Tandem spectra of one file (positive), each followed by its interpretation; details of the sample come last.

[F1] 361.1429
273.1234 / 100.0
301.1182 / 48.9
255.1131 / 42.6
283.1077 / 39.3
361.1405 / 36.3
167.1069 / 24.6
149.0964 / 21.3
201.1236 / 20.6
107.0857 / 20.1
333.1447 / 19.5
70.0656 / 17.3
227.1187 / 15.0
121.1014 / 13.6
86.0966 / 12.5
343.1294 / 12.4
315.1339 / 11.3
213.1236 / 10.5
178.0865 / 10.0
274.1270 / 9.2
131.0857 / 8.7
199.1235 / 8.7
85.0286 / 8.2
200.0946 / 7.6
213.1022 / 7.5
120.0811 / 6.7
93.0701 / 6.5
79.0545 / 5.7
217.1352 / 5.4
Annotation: C15H25N2O6S+; most likely C15H21NO6S as [M+NH4]+. No structure assigned. This scan alone may not settle the call. Confidence 0.90. tR 142 s.
Peaks: 70.0656: C4H8N+ | 79.0545: C6H7+ | 85.0286: C4H5O2+ | 86.0966: C5H12N+ | 93.0701: C7H9+ | 107.0857: C8H11+ | 120.0811: C8H10N+ | 121.1014: C9H13+ | 131.0857: C10H11+ | 149.0964: C10H13O+ | 167.1069: C10H15O2+ | 178.0865: C10H12NO2+ | 199.1235: C13H15N2+ | 201.1236: C9H17N2O3+ | 213.1022: C13H13N2O+ | 213.1236: C10H17N2O3+ | 227.1187: C14H15N2O+ | 255.1131: C15H15N2O2+ | 273.1234: C15H17N2O3+ (loss of H8O3S) | 361.1405: precursor

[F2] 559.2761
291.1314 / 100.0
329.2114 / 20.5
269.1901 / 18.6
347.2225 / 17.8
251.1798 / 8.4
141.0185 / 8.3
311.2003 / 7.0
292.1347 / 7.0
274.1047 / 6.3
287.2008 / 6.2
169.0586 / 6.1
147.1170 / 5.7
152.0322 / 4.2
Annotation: Ion formula probably C27H43O12+. This scan alone may not settle the call. Much of the strong signal is not assigned to this ion. tR 145 s.

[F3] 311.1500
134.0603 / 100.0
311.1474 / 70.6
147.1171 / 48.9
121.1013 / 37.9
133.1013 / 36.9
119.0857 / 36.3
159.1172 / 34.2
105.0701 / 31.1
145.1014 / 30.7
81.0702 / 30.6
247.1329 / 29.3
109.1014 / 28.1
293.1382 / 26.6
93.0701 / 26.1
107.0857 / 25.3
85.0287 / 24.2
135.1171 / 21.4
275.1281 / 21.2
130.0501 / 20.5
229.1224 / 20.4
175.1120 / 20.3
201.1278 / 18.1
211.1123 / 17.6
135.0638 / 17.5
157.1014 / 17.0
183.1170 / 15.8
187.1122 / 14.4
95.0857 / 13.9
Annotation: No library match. Candidate ion formulas, none certain: C17H19N4O2+ (score 0.20, explains 87%). Mass differences fit 2 H2O to 275.1281, CH2O2 + H2O to 247.1329, C6H8O6 to 135.1171. Low-mass fragments fit 159.1172 C12H15+, 157.1014 C12H13+, 147.1171 C11H15+, 145.1014 C11H13+, 135.1171 C10H15+, 133.1013 C10H13+, 130.0501 C5H8NO3+, 121.1013 C9H13+, 119.0857 C9H11+, 109.1014 C8H13+, 107.0857 C8H11+, 105.0701 C8H9+, 95.0857 C7H11+, 93.0701 C7H9+, 85.0287 C4H5O2+, 81.0702 C6H9+. tR 147 s.

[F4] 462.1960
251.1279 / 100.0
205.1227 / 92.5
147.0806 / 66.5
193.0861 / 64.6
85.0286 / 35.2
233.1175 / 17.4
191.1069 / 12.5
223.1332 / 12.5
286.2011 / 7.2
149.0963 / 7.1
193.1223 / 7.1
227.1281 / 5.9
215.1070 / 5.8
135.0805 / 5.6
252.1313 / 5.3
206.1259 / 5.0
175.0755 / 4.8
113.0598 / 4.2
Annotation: C20H32NO11+; most likely C20H28O11 as [M+NH4]+. No structure assigned. Confidence 0.89. tR 148 s.
Peaks: 85.0286: C4H5O2+ | 113.0598: C6H9O2+ | 135.0805: C9H11O+ | 147.0806: C10H11O+ | 149.0963: C10H13O+ | 175.0755: C11H11O2+ | 191.1069: C12H15O2+ | 193.0861: C11H13O3+ | 193.1223: C12H17O2+ | 205.1227: C13H17O2+ | 215.1070: C14H15O2+ | 223.1332: C13H19O3+ | 227.1281: C12H19O4+ | 233.1175: C14H17O3+ | 251.1279: C14H19O4+ | 286.2011: C15H28NO4+

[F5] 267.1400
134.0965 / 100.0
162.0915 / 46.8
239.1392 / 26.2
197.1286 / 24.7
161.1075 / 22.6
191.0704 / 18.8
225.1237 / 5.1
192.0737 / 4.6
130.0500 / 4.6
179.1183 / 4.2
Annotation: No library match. Formula: undetermined. tR 153 s.

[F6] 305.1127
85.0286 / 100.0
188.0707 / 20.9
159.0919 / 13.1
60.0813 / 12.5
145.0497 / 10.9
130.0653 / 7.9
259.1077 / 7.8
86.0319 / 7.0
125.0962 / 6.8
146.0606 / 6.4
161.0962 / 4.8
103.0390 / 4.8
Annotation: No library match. Candidate ion formulas, none certain: C15H17N2O5+ (score 0.81, explains 89%). The first would be C15H16N2O5 as [M+H]+. If C15H17N2O5+: assigned ions: 259.1077 C14H15N2O3+, 188.0707 C11H10NO2+, 161.0962 C11H13O+, 159.0919 C10H11N2+, 146.0606 C9H8NO+, 145.0497 C6H9O4+, 130.0653 C9H8N+, 125.0962 C8H13O+, 103.0390 C4H7O3+, 85.0286 C4H5O2+, 60.0813 C3H10N+. tR 154 s.

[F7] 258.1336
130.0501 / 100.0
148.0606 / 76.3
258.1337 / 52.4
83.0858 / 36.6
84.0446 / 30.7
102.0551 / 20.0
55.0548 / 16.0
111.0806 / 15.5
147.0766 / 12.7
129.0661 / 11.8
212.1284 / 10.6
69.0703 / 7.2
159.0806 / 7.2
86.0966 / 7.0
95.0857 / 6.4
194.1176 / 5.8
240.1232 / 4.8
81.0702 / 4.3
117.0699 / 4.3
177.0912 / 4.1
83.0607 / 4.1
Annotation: Tentatively 2-[[(E)-hept-2-enoyl]amino]pentanedioic acid, CCCCC=CC(=O)NC(CCC(=O)O)C(=O)O or a related isomer (C12H19NO5, [M+H]+). Class: Carboxylic acids and derivatives. Confidence 0.51. tR 157 s.
Peaks: 55.0548: C4H7+ | 69.0703: C5H9+ | 81.0702: C6H9+ | 83.0858: C6H11+ | 84.0446: C4H6NO+ | 86.0966: C5H12N+ | 95.0857: C7H11+ | 102.0551: C4H8NO2+ | 111.0806: C7H11O+ | 117.0699: C9H9+ | 130.0501: C5H8NO3+ | 148.0606: C5H10NO4+ | 159.0806: C11H11O+ (loss of CH9NO4) | 177.0912: C11H13O2+ (loss of CH7NO3) | 194.1176: C11H16NO2+ (loss of CH2O2 + H2O) | 212.1284: C11H18NO3+ (loss of CH2O2) | 240.1232: C12H18NO4+ (loss of H2O) | 258.1337: precursor
Structure candidates for C12H19NO5 [M+H]+, most likely first: 2-[[(E)-hept-2-enoyl]amino]pentanedioic acid, CCCCC=CC(=O)NC(CCC(=O)O)C(=O)O, p=41% | 2-(cyclohexanecarbonylamino)pentanedioic acid, O=C(O)CCC(NC(=O)C1CCCCC1)C(=O)O, p=5% | other, p=54%

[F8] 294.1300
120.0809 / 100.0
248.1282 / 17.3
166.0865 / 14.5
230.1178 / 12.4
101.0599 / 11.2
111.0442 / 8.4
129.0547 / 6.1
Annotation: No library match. Candidate ion formulas, none certain: C10H20N3O7+ (score 0.87, explains 74%). The first would be C10H19N3O7 as [M+H]+. If C10H20N3O7+: fragment formulas: 166.0865 C9H12NO2+, 129.0547 C6H9O3+, 120.0809 C8H10N+, 111.0442 C6H7O2+, 101.0599 C5H9O2+. tR 159 s.

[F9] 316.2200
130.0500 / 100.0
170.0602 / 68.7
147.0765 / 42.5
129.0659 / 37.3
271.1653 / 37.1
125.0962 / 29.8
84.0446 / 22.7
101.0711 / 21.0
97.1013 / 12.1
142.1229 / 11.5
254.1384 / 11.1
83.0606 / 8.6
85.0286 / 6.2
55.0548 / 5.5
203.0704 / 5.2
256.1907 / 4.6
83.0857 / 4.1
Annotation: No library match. Formula: undetermined. Low-mass fragments fit 101.0711 C4H9N2O+, 97.1013 C7H13+, 85.0286 C4H5O2+, 84.0446 C4H6NO+, 83.0606 C4H7N2+, 55.0548 C4H7+. tR 164 s.

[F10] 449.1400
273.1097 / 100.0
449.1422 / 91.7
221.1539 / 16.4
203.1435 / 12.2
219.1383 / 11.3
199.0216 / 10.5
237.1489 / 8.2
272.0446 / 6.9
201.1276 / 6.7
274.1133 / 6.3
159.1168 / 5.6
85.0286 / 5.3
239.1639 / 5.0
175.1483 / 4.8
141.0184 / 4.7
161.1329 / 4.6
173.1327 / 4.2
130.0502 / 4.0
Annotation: Ion formula probably C20H26NaO10+. Confidence 0.70. tR 164 s.
Peaks: 85.0286: C4H5O2+ | 141.0184: C6H5O4+ | 159.1168: C12H15+ | 161.1329: C12H17+ | 173.1327: C13H17+ | 175.1483: C13H19+ | 199.0216: C6H8NaO6+ | 201.1276: C14H17O+ | 203.1435: C14H19O+ | 219.1383: C14H19O2+ | 221.1539: C14H21O2+ | 237.1489: C14H21O3+ | 239.1639: C14H23O3+ | 273.1097: C14H18NaO4+ | 449.1422: precursor

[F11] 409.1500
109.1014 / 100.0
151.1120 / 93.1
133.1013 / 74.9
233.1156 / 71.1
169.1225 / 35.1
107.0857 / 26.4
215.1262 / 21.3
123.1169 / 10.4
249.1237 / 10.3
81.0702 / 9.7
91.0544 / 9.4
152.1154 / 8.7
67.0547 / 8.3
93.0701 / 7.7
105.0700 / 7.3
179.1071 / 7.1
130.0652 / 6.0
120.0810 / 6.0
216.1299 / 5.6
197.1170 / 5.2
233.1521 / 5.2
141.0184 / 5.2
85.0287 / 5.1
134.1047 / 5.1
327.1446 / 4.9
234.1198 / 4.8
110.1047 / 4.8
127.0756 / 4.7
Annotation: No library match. Formula: undetermined. Low-mass fragments fit 151.1120 C10H15O+, 133.1013 C10H13+, 130.0652 C9H8N+, 123.1169 C9H15+, 120.0810 C8H10N+, 109.1014 C8H13+, 107.0857 C8H11+, 105.0700 C8H9+, 93.0701 C7H9+, 91.0544 C7H7+, 85.0287 C4H5O2+, 81.0702 C6H9+, 67.0547 C5H7+. tR 164 s.

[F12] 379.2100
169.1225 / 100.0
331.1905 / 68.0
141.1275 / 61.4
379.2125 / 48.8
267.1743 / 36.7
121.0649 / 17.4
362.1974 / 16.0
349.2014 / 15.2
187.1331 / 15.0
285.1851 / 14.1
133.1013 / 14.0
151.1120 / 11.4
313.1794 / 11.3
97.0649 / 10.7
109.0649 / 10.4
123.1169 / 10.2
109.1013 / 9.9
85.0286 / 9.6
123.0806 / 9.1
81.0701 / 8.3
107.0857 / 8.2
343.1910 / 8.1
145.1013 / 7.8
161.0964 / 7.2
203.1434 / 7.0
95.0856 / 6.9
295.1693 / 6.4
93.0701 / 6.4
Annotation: Likely 18-hydroxycortisol, CC12CCC(=O)C=C1CCC1C2C(O)CC2(CO)C1CCC2(O)C(=O)CO or a close isomer (C21H30O6, [M+H]+). Class: Steroids and steroid derivatives. Confidence 0.76. tR 165 s.
Peaks: 81.0701: C6H9+ | 85.0286: C4H5O2+ | 93.0701: C7H9+ | 95.0856: C7H11+ | 97.0649: C6H9O+ | 107.0857: C8H11+ | 109.0649: C7H9O+ | 109.1013: C8H13+ | 121.0649: C8H9O+ | 123.0806: C8H11O+ | 123.1169: C9H15+ | 133.1013: C10H13+ | 141.1275: C9H17O+ | 145.1013: C11H13+ | 151.1120: C10H15O+ | 161.0964: C11H13O+ | 169.1225: C10H17O2+ | 187.1331: C10H19O3+ | 203.1434: C14H19O+ | 267.1743: C19H23O+ | 285.1851: C19H25O2+ (loss of C2H6O4) | 295.1693: C20H23O2+ (loss of CH8O4) | 313.1794: C20H25O3+ (loss of CH6O3) | 331.1905: C20H27O4+ (loss of CH4O2) | 343.1910: C21H27O4+ (loss of 2 H2O) | 349.2014: C20H29O5+ (loss of CH2O) | 379.2125: precursor
Structure candidates for C21H30O6 [M+H]+, most likely first: 18-hydroxycortisol, CC12CCC(=O)C=C1CCC1C2C(O)CC2(CO)C1CCC2(O)C(=O)CO, p=6% | CC12CCC(=O)C=C1CCC1C2C(O)CC23COC(O)(CO)C2(O)CCC13, p=4% | other, p=90%

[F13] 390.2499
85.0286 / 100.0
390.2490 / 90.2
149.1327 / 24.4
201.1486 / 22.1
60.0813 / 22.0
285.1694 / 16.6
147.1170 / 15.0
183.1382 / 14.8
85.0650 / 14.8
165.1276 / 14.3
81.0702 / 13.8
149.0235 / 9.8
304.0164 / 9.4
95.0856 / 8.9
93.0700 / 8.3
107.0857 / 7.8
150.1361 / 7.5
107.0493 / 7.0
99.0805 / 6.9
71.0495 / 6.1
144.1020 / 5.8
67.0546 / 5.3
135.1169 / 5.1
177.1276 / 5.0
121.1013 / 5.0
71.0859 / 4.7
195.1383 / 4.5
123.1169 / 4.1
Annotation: Ion formula probably C19H36NO7+. Confidence 0.51. tR 165 s.
Peaks: 60.0813: C3H10N+ | 67.0546: C5H7+ | 71.0495: C4H7O+ | 71.0859: C5H11+ | 81.0702: C6H9+ | 85.0286: C4H5O2+ | 85.0650: C5H9O+ | 93.0700: C7H9+ | 95.0856: C7H11+ | 99.0805: C6H11O+ | 107.0493: C7H7O+ | 107.0857: C8H11+ | 121.1013: C9H13+ | 123.1169: C9H15+ | 135.1169: C10H15+ | 144.1020: C7H14NO2+ | 147.1170: C11H15+ | 149.0235: C8H5O3+ | 149.1327: C11H17+ | 165.1276: C11H17O+ | 177.1276: C12H17O+ | 183.1382: C11H19O2+ | 195.1383: C12H19O2+ | 201.1486: C11H21O3+ | 285.1694: C15H25O5+ | 390.2490: precursor

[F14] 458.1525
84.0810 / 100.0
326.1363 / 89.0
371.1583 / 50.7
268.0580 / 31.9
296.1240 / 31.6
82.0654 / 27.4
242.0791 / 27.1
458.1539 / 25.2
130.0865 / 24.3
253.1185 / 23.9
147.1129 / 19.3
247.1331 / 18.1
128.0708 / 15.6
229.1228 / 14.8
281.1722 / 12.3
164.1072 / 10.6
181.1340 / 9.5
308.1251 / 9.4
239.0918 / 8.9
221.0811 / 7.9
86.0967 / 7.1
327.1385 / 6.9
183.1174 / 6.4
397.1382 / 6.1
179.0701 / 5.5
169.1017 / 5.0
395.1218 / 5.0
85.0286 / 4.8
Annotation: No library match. Candidate ion formulas, none certain: C17H24N5O10+ (score 0.50, explains 96%). Low-mass fragments fit 169.1017 C13H13+, 164.1072 C10H14NO+, 147.1129 C6H15N2O2+, 130.0865 C6H12NO2+, 128.0708 C6H10NO2+, 86.0967 C5H12N+, 84.0810 C5H10N+, 82.0654 C5H8N+. tR 165 s.

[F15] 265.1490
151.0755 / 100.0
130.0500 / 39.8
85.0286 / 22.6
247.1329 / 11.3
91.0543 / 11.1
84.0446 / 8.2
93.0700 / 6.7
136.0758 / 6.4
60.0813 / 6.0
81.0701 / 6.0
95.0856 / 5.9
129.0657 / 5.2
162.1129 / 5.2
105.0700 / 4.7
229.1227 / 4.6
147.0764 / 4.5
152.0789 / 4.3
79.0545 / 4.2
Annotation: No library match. Formula: undetermined. Low-mass fragments fit 130.0500 C5H8NO3+, 129.0657 C5H9N2O2+, 84.0446 C4H6NO+, 60.0813 C3H10N+. tR 171 s.

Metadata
Source: Homo sapiens
Acquired on: Q Exactive
Study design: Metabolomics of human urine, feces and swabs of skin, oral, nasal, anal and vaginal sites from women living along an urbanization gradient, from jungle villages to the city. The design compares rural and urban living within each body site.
Sample metadata: material: urine; clinical group: healthy; method: C18 positive ESI, Q Exactive; extract: methanol
Data set: Amerindians UrbanizationGradient
